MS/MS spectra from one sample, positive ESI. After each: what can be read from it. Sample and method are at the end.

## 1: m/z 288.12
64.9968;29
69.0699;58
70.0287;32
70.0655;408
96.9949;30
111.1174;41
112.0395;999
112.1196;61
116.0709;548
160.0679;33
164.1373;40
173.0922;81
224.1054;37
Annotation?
Small ions: 173.0922 C7H13N2O3+, 116.0709 C5H10NO2+, 112.0395 C5H6NO2+, 70.0655 C4H8N+, 69.0699 C5H9+. Often a marker: 70.0655 (proline immonium); isomers are possible. No formula scored well. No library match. Retention 685 s.

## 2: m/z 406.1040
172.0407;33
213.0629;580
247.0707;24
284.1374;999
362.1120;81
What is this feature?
No formula scored well. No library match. Retention 688 s.

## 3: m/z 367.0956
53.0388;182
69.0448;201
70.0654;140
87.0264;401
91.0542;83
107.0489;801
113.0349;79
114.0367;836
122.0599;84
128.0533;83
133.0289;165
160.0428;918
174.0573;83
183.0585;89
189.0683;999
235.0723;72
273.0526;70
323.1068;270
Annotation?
Small ions: 122.0599 C7H8NO+, 113.0349 C4H5N2O2+, 107.0489 C7H7O+, 91.0542 C7H7+, 70.0654 C4H8N+, 69.0448 C3H5N2+, 53.0388 C4H5+. No formula scored well. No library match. Retention 689 s.

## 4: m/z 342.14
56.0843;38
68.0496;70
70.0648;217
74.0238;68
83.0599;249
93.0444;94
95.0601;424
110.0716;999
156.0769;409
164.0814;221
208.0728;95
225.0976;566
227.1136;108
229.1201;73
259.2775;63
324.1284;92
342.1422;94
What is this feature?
Small ions: 164.0814 C8H10N3O+, 156.0769 C6H10N3O2+, 110.0716 C5H8N3+, 95.0601 C5H7N2+, 93.0444 C5H5N2+, 83.0599 C4H7N2+, 74.0238 C2H4NO2+, 70.0648 C4H8N+, 68.0496 C4H6N+. Often a marker: 110.0716 (histidine immonium), 70.0648 (proline immonium); isomers are possible. No formula scored well. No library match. Retention 690 s.

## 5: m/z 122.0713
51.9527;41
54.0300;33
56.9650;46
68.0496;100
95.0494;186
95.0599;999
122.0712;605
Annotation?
Small ions: 95.0599 C5H7N2+, 95.0494 C6H7O+, 68.0496 C4H6N+. No formula scored well. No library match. Retention 691 s.

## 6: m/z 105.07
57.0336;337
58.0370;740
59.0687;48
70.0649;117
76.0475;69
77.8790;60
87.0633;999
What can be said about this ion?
No formula scored well. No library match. Retention 701 s.

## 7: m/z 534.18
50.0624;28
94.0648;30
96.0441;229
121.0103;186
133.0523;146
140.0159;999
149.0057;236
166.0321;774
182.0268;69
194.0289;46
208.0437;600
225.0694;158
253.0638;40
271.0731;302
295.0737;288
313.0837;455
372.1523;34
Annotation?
Small ions: 96.0441 C5H6NO+. No formula scored well. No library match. Retention 701 s.

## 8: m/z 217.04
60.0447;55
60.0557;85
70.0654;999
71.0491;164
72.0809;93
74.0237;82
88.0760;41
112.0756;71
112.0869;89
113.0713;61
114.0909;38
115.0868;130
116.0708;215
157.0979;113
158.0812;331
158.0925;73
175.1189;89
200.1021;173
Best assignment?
Small ions: 113.0713 C5H9N2O+, 74.0237 C2H4NO2+, 70.0654 C4H8N+, 60.0447 C2H6NO+. Often a marker: 70.0654 (proline immonium); isomers are possible. No formula scored well. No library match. Retention 724 s.

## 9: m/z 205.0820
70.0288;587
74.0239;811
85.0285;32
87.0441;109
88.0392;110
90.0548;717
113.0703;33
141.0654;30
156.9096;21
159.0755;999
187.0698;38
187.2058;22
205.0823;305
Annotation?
Small ions: 90.0548 C3H8NO2+, 88.0392 C3H6NO2+, 87.0441 C4H7O2+, 74.0239 C2H4NO2+, 70.0288 C3H4NO+. No formula scored well. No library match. Retention 728 s.

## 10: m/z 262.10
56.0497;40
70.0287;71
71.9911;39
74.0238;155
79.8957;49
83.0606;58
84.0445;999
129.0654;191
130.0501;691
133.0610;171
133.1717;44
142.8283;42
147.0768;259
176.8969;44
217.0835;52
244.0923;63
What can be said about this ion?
Small ions: 147.0768 C5H11N2O3+, 84.0445 C4H6NO+, 83.0606 C4H7N2+, 74.0238 C2H4NO2+, 70.0287 C3H4NO+. Often a marker: 84.0445 (glutamate or glutamine fragment); isomers are possible. No formula scored well. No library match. Retention 743 s.

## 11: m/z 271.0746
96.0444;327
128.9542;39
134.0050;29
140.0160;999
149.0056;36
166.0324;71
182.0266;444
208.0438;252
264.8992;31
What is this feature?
Small ions: 96.0444 C5H6NO+. No formula scored well. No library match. Retention 752 s.

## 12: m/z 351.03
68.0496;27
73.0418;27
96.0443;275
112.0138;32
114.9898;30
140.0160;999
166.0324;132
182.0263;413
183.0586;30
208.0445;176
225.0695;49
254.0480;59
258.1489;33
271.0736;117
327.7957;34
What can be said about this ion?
Small ions: 96.0443 C5H6NO+. No formula scored well. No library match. Retention 754 s.

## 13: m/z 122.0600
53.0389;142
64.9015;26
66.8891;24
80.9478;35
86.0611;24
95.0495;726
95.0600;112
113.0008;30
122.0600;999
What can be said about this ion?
Small ions: 95.0495 C6H7O+, 53.0389 C4H5+. No formula scored well. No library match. Retention 763 s.

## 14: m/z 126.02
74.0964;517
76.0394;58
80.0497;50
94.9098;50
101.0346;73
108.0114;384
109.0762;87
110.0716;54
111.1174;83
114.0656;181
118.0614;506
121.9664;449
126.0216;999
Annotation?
Small ions: 76.0394 C2H6NO2+. No formula scored well. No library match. Retention 772 s.

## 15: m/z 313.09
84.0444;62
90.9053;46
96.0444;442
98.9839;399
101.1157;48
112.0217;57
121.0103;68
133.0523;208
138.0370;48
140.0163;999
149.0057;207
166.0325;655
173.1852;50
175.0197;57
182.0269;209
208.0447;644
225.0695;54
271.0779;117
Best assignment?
Small ions: 96.0444 C5H6NO+, 84.0444 C4H6NO+. No formula scored well. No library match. Retention 777 s.

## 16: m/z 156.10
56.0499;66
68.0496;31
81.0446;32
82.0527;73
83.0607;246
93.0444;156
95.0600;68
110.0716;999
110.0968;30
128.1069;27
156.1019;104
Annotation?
Small ions: 110.0716 C5H8N3+, 95.0600 C5H7N2+, 83.0607 C4H7N2+. Often a marker: 110.0716 (histidine immonium); isomers are possible. No formula scored well. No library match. Retention 790 s.

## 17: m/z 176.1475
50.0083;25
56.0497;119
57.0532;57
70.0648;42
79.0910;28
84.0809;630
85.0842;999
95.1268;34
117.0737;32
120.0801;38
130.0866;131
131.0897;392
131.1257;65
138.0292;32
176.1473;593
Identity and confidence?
Ion formula C8H19N2O2+; adduct and structure open. What was isolated is the M+1 isotope of that ion. Retention 952 s.

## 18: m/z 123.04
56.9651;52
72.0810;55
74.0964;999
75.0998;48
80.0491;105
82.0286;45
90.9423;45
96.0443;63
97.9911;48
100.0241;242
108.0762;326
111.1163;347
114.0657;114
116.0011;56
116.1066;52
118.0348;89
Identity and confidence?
No formula scored well. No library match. Retention 1061 s.

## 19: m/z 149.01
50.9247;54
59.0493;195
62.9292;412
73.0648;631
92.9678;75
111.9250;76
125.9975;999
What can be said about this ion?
No formula scored well. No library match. Retention 1071 s.

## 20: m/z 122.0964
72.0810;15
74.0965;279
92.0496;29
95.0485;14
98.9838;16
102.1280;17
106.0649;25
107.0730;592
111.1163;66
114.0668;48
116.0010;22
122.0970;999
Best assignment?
No formula scored well. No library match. Retention 1086 s.

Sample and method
Source: Homo sapiens
Mass spectrometer: Q Exactive
Study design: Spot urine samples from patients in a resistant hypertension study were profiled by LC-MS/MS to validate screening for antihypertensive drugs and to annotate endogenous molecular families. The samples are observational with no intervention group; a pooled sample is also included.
Extract: chloroform/methanol/water (1:3:1)
Method: pHILIC, Q Exactive, positive mode MS/MS
Clinical group: resistant hypertension patients
Smoking: ExSmoker
Material: urine
Dataset: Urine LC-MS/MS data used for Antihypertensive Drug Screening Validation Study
